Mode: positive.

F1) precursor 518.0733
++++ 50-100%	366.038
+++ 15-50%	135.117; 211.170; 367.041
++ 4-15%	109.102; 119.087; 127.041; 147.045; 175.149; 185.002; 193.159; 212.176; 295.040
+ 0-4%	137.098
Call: Low-mass fragments fit 135.117 C10H15+, 109.102 C8H13+. Eluted at 182 s.

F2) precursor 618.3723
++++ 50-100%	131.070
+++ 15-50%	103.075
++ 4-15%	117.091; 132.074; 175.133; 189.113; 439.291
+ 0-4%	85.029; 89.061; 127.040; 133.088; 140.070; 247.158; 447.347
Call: Ion formula probably C27H56NO14+. (p = 0.57). Eluted at 187 s.
Fragment ions: 439.291 C21H43O9+ | 189.113 C9H17O4+ | 175.133 C9H19O3+ | 131.070 C6H11O3+ | 117.091 C6H13O2+ | 103.075 C5H11O2+

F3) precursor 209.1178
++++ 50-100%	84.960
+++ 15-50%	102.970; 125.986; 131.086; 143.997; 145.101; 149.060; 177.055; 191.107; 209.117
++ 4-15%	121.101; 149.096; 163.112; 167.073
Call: The ion is C12H17O3+. Some main peaks are unassigned, so the spectrum may be mixed. Eluted at 195 s.

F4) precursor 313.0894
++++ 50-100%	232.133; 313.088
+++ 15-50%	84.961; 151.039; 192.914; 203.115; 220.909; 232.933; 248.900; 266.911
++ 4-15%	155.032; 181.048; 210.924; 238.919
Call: The ion is C12H18NaO8+. This scan alone may not settle the call. Some main peaks are unassigned, so the spectrum may be mixed. Eluted at 183 s.

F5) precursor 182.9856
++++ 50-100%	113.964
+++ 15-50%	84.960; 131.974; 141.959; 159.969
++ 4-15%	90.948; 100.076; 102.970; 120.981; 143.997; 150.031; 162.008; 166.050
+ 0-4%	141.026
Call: Likely inorganic or metal-containing ion. (p = 0.80). Eluted at 191 s.

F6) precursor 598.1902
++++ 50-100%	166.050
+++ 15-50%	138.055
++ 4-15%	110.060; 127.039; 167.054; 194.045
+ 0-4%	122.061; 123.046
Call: Low-mass fragments fit 138.055 C7H8NO2+, 127.039 C6H7O3+, 110.060 C6H8NO+. Eluted at 180 s.

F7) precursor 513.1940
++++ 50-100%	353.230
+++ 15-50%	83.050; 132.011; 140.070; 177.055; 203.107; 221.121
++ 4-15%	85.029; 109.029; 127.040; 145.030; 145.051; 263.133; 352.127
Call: Low-mass fragments fit 109.029 C6H5O2+, 85.029 C4H5O2+. Eluted at 196 s.

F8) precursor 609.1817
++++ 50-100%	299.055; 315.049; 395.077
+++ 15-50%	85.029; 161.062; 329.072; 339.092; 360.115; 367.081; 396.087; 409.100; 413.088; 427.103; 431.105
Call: The ion is C28H33O15+. Class: Flavonoids. (p = 0.99). Eluted at 180 s.
Fragment ions: 431.105 C14H23O15+ | 427.103 C22H19O9+ | 413.088 C21H17O9+ | 367.081 C20H15O7+ | 339.092 C12H19O11+ | 329.072 C10H17O12+ | 315.049 C16H11O7+ | 299.055 C16H11O6+ | 85.029 C4H5O2+

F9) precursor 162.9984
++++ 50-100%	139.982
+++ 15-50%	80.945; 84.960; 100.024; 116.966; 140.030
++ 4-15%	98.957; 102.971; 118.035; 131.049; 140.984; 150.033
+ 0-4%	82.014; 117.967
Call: Likely inorganic or metal-containing ion. This scan alone may not settle the call. (p = 0.78). Eluted at 186 s.

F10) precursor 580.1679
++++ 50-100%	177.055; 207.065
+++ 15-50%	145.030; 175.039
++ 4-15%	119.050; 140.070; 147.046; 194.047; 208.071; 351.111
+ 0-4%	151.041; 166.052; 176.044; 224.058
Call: Ion formula probably C26H30NO14+. Class: Cinnamic acids and derivatives. This scan alone may not settle the call. (p = 0.87). Eluted at 190 s.
Fragment ions: 207.065 C11H11O4+ | 177.055 C10H9O3+ | 175.039 C10H7O3+

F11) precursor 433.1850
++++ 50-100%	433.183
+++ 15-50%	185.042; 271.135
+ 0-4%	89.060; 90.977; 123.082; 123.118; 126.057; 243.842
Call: Ion C21H30NaO8+, likely [M+Na]+ of C21H30O8; structure open. Another ion of the same compound would help confirm this. (p = 0.79). Eluted at 196 s.
Fragment ions: 433.183 C21H30NaO8+ (precursor) | 185.042 C6H10NaO5+ | 89.060 C4H9O2+

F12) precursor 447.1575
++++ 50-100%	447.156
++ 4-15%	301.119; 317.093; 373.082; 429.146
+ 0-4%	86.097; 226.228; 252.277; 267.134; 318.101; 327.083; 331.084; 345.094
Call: Ion formula probably C20H28N2NaO6S+. This scan alone may not settle the call. (p = 0.74). Eluted at 181 s.
Fragment ions: 447.156 C20H28N2NaO6S+ (precursor) | 429.146 C20H26N2NaO5S+ loss of H2O | 373.082 C16H18N2NaO5S+ loss of C4H10O | 327.083 C16H16NaO6+ | 318.101 C13H20NO6S+ | 317.093 C14H18N2NaO3S+ | 267.134 C13H19N2O4+ | 86.097 C5H12N+

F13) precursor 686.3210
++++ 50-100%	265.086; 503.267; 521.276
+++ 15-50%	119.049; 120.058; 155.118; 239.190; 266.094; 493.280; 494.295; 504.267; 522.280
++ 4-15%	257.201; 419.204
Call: Low-mass fragments fit 155.118 C8H15N2O+. Eluted at 190 s.

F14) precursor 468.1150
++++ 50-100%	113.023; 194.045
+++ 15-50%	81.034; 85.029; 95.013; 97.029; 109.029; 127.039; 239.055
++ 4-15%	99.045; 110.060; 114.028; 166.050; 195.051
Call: Ion formula probably C20H22NO12+. (p = 0.58). Eluted at 181 s.
Candidates for C20H21NO12 [M+H]+, with the chance of each: COc1ccc2c(c1)OC(OC1OC(COC(=O)c3ccco3)C(O)C(O)C1O)C(=O)N2O (in silico), p=14% | other, p=86%
Fragment ions: 239.055 C11H11O6+ | 194.045 C9H8NO4+ | 166.050 C8H8NO3+ | 127.039 C6H7O3+ | 113.023 C5H5O3+ | 110.060 C6H8NO+ | 109.029 C6H5O2+ | 97.029 C5H5O2+ | 95.013 C5H3O2+ | 85.029 C4H5O2+ | 81.034 C5H5O+

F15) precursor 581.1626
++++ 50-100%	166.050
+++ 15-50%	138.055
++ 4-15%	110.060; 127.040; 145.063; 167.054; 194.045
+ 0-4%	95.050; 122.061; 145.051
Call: Low-mass fragments fit 138.055 C7H8NO2+, 110.060 C6H8NO+. Eluted at 180 s.

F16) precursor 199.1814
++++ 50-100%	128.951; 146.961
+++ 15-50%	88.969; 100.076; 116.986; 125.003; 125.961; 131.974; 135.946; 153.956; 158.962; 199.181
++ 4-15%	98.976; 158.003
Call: Ion formula probably C11H23N2O+. The call may need more than this one scan. Some main peaks are unassigned, so the spectrum may be mixed. Eluted at 185 s.

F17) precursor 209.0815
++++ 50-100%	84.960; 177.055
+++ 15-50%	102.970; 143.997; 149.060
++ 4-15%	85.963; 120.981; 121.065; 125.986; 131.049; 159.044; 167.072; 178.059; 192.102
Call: Ion formula probably C11H13O4+. This scan alone may not settle the call. Some main peaks are unassigned, so the spectrum may be mixed. Eluted at 192 s.

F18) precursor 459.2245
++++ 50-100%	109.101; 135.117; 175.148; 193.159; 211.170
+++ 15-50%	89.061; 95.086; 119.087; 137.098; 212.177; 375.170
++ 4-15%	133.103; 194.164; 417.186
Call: Ion C22H35O10+, likely [M+H]+ of C22H34O10; structure open. This scan alone may not settle the call. (p = 0.82). Eluted at 180 s.
Fragment ions: 211.170 C13H23O2+ | 193.159 C13H21O+ | 175.148 C13H19+ | 135.117 C10H15+ | 109.101 C8H13+ | 95.086 C7H11+

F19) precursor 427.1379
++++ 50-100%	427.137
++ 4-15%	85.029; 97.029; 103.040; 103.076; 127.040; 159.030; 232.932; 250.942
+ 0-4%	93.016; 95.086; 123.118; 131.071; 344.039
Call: Low-mass fragments fit 97.029 C5H5O2+, 95.086 C7H11+, 85.029 C4H5O2+. Eluted at 193 s.

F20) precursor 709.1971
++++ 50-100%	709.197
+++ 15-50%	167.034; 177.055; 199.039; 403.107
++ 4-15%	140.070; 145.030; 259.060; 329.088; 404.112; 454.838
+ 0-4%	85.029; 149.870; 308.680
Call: Tentatively COc1cc(C=CC(=O)OCC2OC(COC(C)=O)(OC3OC(COC(C)=O)C(OC(C)=O)C(O)C3OC(C)=O)C(O)C2O)ccc1O or a related isomer (C30H38O18, [M+Na]+). Class: Carboxylic acids and derivatives. (p = 0.52). Eluted at 193 s.
Candidates for C30H38O18 [M+Na]+, with the chance of each: COc1cc(C=CC(=O)OC2C(O)C(CO)OC2(COC(C)=O)OC2OC(COC(C)=O)C(O)C(OC(C)=O)C2OC(C)=O)ccc1O, p=19% | COc1cc(C=CC(=O)OCC2OC(COC(C)=O)(OC3OC(COC(C)=O)C(OC(C)=O)C(O)C3OC(C)=O)C(O)C2O)ccc1O, p=17% | other, p=64%
Fragment ions: 709.197 C30H38NaO18+ (precursor) | 329.088 C14H17O9+ | 259.060 C14H11O5+ | 199.039 C12H7O3+ | 177.055 C10H9O3+ | 167.034 C8H7O4+ | 85.029 C4H5O2+

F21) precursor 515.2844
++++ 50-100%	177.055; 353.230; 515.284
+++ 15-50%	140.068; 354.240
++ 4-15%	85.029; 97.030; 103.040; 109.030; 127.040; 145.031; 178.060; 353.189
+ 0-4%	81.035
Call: Ion formula probably C24H44NaO10+. This scan alone may not settle the call. (p = 0.70). Eluted at 197 s.
Fragment ions: 515.284 C24H44NaO10+ (precursor) | 354.240 C20H34O5+• | 353.230 C18H34NaO5+ | 177.055 C10H9O3+ | 85.029 C4H5O2+

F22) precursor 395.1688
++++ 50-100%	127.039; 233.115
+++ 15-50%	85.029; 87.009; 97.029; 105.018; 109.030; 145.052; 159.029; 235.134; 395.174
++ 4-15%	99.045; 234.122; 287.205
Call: Ion formula probably C18H28NaO8+. (p = 0.51). Eluted at 183 s.
Fragment ions: 235.134 C14H19O3+ | 233.115 C12H18NaO3+ | 159.029 C6H7O5+ | 127.039 C6H7O3+ | 105.018 C3H5O4+ | 97.029 C5H5O2+ | 87.009 C3H3O3+ | 85.029 C4H5O2+

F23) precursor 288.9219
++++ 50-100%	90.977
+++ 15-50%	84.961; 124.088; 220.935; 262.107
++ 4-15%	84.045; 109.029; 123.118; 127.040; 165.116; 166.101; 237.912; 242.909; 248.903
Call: Likely inorganic or metal-containing ion. This scan alone may not settle the call. (p = 0.78). Eluted at 179 s.

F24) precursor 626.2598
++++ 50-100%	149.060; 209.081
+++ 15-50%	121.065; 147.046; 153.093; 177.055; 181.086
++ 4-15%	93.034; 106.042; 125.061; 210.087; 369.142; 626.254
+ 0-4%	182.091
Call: Ion formula probably C33H40NO11+. (p = 0.75). Eluted at 192 s.
Fragment ions: 626.254 C33H40NO11+ (precursor) | 369.142 C17H23NO8+• | 209.081 C11H13O4+ | 181.086 C10H13O3+ | 177.055 C10H9O3+ | 149.060 C9H9O2+ | 121.065 C8H9O+ | 93.034 C6H5O+

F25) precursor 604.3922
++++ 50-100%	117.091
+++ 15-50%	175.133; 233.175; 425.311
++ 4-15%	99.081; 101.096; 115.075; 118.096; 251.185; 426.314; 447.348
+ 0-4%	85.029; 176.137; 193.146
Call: Ion C27H58NO13+, likely [M+NH4]+ of C27H54O13; structure open. (p = 0.82). Eluted at 184 s.
Candidates for C27H54O13 [M+NH4]+, with the chance of each: CC(O)COC(C)COC(C)COC(C)COC(C)COC(C)COC(C)COC1OC(CO)C(O)C(O)C1O (in silico), p=14% | CC(CO)OCC(C)OCC(C)OCC(C)OCC(C)OCC(C)OCC(C)OC1OC(CO)C(O)C(O)C1O (in silico), p=4% | other, p=82%
Fragment ions: 425.311 C21H45O8+ | 251.185 C12H27O5+ | 233.175 C12H25O4+ | 175.133 C9H19O3+ | 117.091 C6H13O2+ | 115.075 C6H11O2+ | 101.096 C6H13O+ | 99.081 C6H11O+

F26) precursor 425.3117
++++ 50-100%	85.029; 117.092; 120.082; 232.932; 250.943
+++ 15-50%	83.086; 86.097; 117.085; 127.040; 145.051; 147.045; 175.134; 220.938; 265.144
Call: Low-mass fragments fit 86.097 C5H12N+, 85.029 C4H5O2+, 83.086 C6H11+. Possible markers: 86.097 (leucine or isoleucine immonium). Eluted at 185 s.

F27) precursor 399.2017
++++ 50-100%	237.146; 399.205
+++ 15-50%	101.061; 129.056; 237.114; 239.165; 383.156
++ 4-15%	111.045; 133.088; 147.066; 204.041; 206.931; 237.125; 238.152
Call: Low-mass fragments fit 147.066 C7H7N4+. Eluted at 187 s.

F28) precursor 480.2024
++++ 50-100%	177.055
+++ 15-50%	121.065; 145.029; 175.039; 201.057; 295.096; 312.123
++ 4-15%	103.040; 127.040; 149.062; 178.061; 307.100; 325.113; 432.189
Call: Ion C27H30NO7+, likely [M+H]+ of C27H29NO7; structure open. (p = 0.90). Eluted at 185 s.
Candidates for C27H29NO7 [M+H]+, with the chance of each: COc1cc(C=CC(=O)NCCc2ccc(O)cc2)ccc1OC(CO)C(O)c1ccc(O)cc1 (in silico), p=16% | other, p=84%
Fragment ions: 312.123 C18H18NO4+ | 295.096 C18H15O4+ | 177.055 C10H9O3+ | 175.039 C10H7O3+ | 145.029 C9H5O2+ | 121.065 C8H9O+ | 103.040 C4H7O3+

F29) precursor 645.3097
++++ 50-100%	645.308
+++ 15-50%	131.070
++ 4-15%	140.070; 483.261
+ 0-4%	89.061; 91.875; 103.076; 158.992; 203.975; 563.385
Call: Low-mass fragments fit 131.070 C6H11O3+, 103.076 C5H11O2+, 89.061 C4H9O2+. Eluted at 189 s.

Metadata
Sample origin: Zea mays
Acquired on: Q-Exactive
Preparation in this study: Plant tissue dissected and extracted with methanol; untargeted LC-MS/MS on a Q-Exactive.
Treatment: untreated control
Extract: methanol
Material: corn plant tissue
Project: Corn-Bacillus Interaction V
